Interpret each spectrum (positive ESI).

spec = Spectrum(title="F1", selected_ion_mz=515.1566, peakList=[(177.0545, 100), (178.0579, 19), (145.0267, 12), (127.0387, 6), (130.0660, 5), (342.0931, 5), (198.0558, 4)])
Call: Likely formula C26H26O11 ([M+H]+, ion C26H27O11+). tR 4.8 min.
Fragment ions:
127.0387: C6H7O3+
177.0545: C10H9O3+

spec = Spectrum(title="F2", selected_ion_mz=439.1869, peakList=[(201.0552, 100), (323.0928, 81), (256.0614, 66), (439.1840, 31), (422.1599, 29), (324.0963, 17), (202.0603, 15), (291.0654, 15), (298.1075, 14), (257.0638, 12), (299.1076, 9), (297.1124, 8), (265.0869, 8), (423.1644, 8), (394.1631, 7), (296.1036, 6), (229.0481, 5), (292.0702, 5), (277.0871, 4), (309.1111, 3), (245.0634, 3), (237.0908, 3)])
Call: Likely formula C24H26N2O6 ([M+H]+, ion C24H27N2O6+). tR 3.9 min.

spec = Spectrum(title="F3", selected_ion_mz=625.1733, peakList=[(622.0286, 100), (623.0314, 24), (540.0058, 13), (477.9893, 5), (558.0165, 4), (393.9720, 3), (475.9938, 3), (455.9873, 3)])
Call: Composition C28H33O16+; not identified further. Some main peaks are unassigned, so the spectrum may be mixed. tR 4.0 min.

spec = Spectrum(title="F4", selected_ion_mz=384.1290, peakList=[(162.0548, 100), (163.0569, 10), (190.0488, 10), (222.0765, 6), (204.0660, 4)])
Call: Likely formula C17H21NO9 ([M+H]+, ion C17H22NO9+). tR 3.4 min.
Fragment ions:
162.0548: C9H8NO2+
204.0660: C11H10NO3+
222.0765: C11H12NO4+

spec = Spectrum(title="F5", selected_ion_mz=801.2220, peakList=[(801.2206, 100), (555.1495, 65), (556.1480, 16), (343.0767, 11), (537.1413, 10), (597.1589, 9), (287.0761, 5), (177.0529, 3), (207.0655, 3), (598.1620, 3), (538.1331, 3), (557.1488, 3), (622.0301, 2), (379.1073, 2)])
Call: Likely formula C36H42O19 ([M+Na]+, ion C36H42NaO19+). Class: Carboxylic acids and derivatives. tR 5.0 min.
Ranked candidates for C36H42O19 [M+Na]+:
COc1cc(C=CC(=O)OCC2OC(CO)(OC3OC(COC(C)=O)C(O)C(O)C3OC(C)=O)C(OC(=O)C=Cc3ccc(O)c(OC)c3)C2O)ccc1O: 0.19
Smilaside a, COc1cc(C=CC(=O)OCC2OC(CO)(OC3OC(COC(C)=O)C(OC(C)=O)C(O)C3O)C(OC(=O)C=Cc3ccc(O)c(OC)c3)C2O)ccc1O: 0.16
COc1cc(C=CC(=O)OCC2OC(CO)(OC3OC(COC(C)=O)C(O)C(OC(C)=O)C3O)C(OC(=O)C=Cc3ccc(O)c(OC)c3)C2O)ccc1O: 0.09
something else: 0.56
Fragment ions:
177.0529: C8H10NaO3+
207.0655: C11H11O4+
287.0761: C12H15O8+
537.1413: C19H30NaO16+
555.1495: C28H27O12+
801.2206: precursor

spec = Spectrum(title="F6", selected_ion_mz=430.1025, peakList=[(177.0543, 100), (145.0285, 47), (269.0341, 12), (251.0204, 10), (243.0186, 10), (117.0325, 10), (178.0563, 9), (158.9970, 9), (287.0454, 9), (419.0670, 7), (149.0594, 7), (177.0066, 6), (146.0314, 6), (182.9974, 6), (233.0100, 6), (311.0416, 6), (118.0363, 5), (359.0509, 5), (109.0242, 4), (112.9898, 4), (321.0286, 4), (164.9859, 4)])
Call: Not annotated. tR 5.3 min.

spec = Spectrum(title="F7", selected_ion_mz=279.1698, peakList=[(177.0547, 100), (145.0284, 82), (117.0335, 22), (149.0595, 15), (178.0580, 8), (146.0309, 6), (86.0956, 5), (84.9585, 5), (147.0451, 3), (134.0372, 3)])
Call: [M+H]+ of C15H22N2O3; a weak lead is Feruloylcadaverine, COc1cc(C=CC(=O)NCCCCCN)ccc1O or something close to it. Class: Cinnamic acids and derivatives. tR 2.7 min.
Ranked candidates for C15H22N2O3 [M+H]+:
Feruloylcadaverine, COc1cc(C=CC(=O)NCCCCCN)ccc1O: 0.42
something else: 0.58
Fragment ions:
86.0956: C5H12N+
117.0335: C8H5O+
145.0284: C9H5O2+
149.0595: C9H9O2+
177.0547: C10H9O3+

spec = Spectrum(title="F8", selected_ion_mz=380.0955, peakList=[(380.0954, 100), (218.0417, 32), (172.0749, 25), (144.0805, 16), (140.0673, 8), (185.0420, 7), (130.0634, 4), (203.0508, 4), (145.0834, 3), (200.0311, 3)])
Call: Likely formula C15H19NO9 ([M+Na]+, ion C15H19NNaO9+). tR 3.3 min.
Ranked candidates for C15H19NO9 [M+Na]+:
cyclo-dopa 5-O-glucoside, O=C(O)C1Cc2cc(OC3OC(CO)C(O)C(O)C3O)c(O)cc2N1: 0.38
something else: 0.62
Fragment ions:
130.0634: C7H9NNa+
140.0673: C5H11NNaO2+
144.0805: C10H10N+
172.0749: C11H10NO+
185.0420: C6H10NaO5+
200.0311: C9H7NNaO3+
218.0417: C9H9NNaO4+
380.0954: precursor

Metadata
Source given for the study: food metagenome
Instrument: maXis
Preparation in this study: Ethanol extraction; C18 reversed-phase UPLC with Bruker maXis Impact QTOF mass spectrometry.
Method: C18 RP-UPLC, Bruker maXis Impact QTOF
Extract: ethanol
Material: food
Data set: ONR - Human Diet - QTOF
